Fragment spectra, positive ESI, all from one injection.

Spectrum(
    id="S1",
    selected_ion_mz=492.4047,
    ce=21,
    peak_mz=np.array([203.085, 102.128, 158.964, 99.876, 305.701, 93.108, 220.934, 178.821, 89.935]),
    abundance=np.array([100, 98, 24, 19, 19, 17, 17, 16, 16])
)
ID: Tentative composition C30H54NO4+. A better scan would help confirm this. RT 1545 s.

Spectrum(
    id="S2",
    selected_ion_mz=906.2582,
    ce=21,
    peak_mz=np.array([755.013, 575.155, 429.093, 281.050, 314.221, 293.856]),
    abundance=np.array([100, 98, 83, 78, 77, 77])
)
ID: Likely siloxane background ion. A better scan would help confirm this. Confidence 0.93. RT 1545 s.

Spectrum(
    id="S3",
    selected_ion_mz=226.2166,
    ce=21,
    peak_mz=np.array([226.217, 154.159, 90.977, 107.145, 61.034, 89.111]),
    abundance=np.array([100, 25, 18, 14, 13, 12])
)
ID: Tentative composition C14H28NO+. A better scan would help confirm this. The spectrum may be mixed. RT 1545 s.

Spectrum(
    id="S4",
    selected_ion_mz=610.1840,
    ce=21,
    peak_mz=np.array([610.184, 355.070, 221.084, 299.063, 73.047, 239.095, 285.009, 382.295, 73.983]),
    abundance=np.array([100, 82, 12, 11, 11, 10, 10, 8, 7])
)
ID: Likely siloxane background ion. Confidence 0.95. RT 1546 s.

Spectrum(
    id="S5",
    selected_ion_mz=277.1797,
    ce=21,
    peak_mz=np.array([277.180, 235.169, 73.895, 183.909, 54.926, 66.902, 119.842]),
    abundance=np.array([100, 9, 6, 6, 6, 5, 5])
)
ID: Tentative composition C17H25O3+. RT 1546 s.

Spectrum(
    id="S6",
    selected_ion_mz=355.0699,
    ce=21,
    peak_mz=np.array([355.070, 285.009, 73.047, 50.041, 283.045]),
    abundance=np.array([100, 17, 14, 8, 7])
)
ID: Likely siloxane background ion. A better scan would help confirm this. Confidence 0.93. RT 1546 s.

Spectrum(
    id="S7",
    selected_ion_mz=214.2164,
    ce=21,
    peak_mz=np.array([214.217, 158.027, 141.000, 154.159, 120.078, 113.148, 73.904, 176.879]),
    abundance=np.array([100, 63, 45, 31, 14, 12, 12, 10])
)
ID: Tentative composition C13H28NO+. The spectrum may be mixed. RT 1546 s.

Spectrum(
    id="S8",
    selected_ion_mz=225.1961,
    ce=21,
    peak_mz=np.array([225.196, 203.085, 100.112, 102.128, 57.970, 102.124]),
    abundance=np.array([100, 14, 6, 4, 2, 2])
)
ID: Tentative composition C13H25N2O+. RT 1547 s.

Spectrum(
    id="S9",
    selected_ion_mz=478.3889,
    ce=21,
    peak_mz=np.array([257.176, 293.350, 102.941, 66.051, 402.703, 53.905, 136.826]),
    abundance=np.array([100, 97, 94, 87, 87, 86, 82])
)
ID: Tentative composition C29H52NO4+. Some main peaks are unassigned, so the spectrum may be mixed. RT 1547 s.

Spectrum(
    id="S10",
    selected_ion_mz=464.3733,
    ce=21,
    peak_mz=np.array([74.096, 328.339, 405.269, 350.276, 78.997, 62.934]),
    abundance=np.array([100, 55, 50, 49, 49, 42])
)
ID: Tentative composition C28H50NO4+. Some main peaks are unassigned, so the spectrum may be mixed. RT 1547 s.

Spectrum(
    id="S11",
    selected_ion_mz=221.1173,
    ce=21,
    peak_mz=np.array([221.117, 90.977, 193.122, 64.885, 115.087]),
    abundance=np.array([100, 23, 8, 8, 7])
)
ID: Tentative composition C13H17O3+. May be an in-source fragment. The spectrum may be mixed. RT 1547 s.

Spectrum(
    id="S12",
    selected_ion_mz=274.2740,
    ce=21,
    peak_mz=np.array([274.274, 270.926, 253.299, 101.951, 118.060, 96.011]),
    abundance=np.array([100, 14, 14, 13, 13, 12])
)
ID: Tentative composition C16H36NO2+. RT 1547 s.

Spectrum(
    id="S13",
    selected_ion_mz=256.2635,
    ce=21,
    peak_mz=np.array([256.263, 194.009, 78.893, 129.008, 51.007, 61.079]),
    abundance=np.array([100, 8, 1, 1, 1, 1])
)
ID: Tentative composition C16H34NO+. RT 1548 s.

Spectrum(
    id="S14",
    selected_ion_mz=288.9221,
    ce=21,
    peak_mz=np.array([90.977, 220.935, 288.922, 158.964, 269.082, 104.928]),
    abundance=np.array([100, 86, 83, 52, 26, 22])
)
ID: Likely inorganic or metal-containing ion. Confidence 0.65. RT 1548 s.

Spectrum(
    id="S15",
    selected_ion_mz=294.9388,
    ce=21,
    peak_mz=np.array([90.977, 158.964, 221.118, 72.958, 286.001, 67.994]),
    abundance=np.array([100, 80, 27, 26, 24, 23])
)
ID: Likely salt cluster ion: C4H4O8Na5+. Confidence 0.96. RT 1548 s.

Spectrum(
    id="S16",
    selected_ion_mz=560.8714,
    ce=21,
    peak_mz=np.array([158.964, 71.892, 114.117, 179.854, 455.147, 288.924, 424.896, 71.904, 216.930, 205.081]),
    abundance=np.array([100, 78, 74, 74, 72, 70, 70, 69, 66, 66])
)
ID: Likely inorganic or metal-containing ion. Confidence 0.65. RT 1548 s.

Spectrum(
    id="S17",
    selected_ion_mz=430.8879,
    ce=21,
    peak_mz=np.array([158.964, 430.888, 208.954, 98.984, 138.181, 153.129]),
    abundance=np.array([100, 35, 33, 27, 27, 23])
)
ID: Likely inorganic or metal-containing ion. Confidence 0.65. The spectrum may be mixed. RT 1548 s.

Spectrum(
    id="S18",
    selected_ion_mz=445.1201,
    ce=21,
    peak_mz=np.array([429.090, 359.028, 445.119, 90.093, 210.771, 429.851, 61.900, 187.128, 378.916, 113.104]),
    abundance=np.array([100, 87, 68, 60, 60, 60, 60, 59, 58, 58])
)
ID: Likely siloxane background ion. A better scan would help confirm this. Confidence 0.93. RT 1549 s.

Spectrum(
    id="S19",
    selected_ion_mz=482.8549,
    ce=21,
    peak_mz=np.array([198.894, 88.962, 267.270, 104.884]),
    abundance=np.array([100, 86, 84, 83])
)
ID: Likely inorganic or metal-containing ion. Confidence 0.65. RT 1549 s.

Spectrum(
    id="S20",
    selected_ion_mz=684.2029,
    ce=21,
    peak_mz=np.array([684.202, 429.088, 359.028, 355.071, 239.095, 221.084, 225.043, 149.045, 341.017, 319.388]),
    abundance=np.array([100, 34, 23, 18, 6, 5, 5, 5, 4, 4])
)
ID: Likely siloxane background ion. Confidence 0.95. RT 1550 s.

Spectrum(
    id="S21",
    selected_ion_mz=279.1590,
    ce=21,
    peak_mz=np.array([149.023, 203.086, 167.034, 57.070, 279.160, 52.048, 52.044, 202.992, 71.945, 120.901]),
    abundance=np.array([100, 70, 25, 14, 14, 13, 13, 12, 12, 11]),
    annotation=["C8H5O3+ loss of C8H18O", "", "C8H7O4+ loss of C8H16", "C4H9+", "C16H23O4+ (precursor)", "", "", "", "", ""]
)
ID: The ion is C16H23O4+. A better scan would help confirm this. Confidence 0.90. RT 1550 s.
Ranked candidates for C16H22O4 [M+H]+: 0.09 Diisobutyl phthalate, CC(C)COC(=O)c1ccccc1C(=O)OCC(C)C | 0.03 Octyl hydrogen phthalate, CCCCCCCCOC(=O)c1ccccc1C(=O)O | 0.88 not listed

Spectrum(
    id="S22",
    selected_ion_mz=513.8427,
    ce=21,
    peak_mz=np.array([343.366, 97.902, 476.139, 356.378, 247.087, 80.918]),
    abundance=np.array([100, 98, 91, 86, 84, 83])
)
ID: Likely inorganic or metal-containing ion. A better scan would help confirm this. Confidence 0.78. The spectrum may be mixed. RT 1550 s.

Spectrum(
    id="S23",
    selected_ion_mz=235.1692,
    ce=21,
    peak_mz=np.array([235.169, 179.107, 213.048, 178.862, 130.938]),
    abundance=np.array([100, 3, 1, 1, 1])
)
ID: Tentative composition C15H23O2+. RT 1551 s.

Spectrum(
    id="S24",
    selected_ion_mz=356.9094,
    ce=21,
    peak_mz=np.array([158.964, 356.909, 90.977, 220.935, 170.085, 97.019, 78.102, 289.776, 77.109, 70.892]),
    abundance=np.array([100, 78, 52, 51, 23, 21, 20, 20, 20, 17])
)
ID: Likely inorganic or metal-containing ion. A better scan would help confirm this. Confidence 0.78. RT 1551 s.

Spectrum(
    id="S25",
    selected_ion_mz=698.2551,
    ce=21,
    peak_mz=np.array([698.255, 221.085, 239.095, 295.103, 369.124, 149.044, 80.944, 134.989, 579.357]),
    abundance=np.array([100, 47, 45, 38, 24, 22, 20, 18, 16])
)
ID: Likely siloxane background ion. A better scan would help confirm this. Confidence 0.93. RT 1551 s.

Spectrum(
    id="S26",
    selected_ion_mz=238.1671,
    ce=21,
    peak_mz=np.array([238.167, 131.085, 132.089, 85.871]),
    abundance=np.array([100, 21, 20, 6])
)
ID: The ion is C18H21+. The selected precursor is its M+1 isotope peak. RT 1551 s.

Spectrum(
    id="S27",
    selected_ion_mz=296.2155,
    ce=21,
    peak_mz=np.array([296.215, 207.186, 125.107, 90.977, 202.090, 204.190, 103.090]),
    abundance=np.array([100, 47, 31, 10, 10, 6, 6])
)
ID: Formula candidates: C16H30N3S+ 0.50. RT 1552 s.

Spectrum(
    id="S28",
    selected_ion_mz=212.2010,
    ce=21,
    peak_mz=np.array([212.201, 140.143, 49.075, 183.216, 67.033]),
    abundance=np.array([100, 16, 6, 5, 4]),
    annotation=["C13H26NO+ (precursor)", "C9H18N+ loss of C4H8O", "", "", ""]
)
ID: Tentative composition C13H26NO+. Confidence 0.52. RT 1552 s.

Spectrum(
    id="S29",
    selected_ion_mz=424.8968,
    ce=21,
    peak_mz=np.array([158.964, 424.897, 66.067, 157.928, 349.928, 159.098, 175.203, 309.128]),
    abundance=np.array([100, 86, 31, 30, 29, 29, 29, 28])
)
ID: Likely inorganic or metal-containing ion. A better scan would help confirm this. Confidence 0.78. RT 1552 s.

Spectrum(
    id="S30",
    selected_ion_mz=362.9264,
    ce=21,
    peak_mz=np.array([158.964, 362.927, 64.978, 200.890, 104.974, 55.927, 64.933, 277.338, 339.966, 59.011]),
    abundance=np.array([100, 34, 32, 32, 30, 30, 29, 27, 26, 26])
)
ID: Likely inorganic or metal-containing ion. Confidence 0.65. RT 1552 s.

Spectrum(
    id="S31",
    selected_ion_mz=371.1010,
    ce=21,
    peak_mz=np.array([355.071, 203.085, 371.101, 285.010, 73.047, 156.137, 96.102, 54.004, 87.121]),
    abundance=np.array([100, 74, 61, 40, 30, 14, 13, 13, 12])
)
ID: Likely siloxane background ion. Confidence 0.95. RT 1553 s.

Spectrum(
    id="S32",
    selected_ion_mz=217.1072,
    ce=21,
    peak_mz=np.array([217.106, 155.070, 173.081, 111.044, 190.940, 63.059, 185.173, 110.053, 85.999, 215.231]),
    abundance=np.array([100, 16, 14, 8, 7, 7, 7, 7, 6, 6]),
    annotation=["C10H17O5+ (precursor)", "C8H11O3+ loss of C2H6O2", "C8H13O4+ loss of C2H4O", "C6H7O2+ loss of C4H10O3", "", "", "", "", "", ""]
)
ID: Tentative composition C10H17O5+. A better scan would help confirm this. Confidence 0.82. RT 1553 s.
Ranked candidates for C10H16O5 [M+H]+: 0.19 CC1OC2OC(C)C3OC(C)OC3C2O1 | 0.81 not listed

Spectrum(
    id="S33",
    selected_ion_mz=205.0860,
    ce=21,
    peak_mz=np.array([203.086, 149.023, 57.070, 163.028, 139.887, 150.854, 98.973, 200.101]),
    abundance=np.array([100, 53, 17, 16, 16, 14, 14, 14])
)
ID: Tentative composition C12H13O3+. A better scan would help confirm this. RT 1553 s.

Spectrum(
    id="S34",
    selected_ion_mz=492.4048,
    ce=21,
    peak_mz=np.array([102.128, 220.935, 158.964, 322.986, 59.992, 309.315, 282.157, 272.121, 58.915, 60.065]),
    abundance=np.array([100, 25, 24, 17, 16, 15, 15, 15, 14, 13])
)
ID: Tentative composition C30H54NO4+. A better scan would help confirm this. Some main peaks are unassigned, so the spectrum may be mixed. RT 1554 s.

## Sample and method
Sample origin: Homo sapiens; human cytomegalovirus
Instrument: Thermo Orbitrap Exploris 240
Dose: 100 ug/mL
Strain: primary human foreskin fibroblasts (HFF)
Method: positive mode, reversed phase C18
Material: cultured primary fibroblast cells
Treatment: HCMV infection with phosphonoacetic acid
Time: 72 hours post infection
Dataset: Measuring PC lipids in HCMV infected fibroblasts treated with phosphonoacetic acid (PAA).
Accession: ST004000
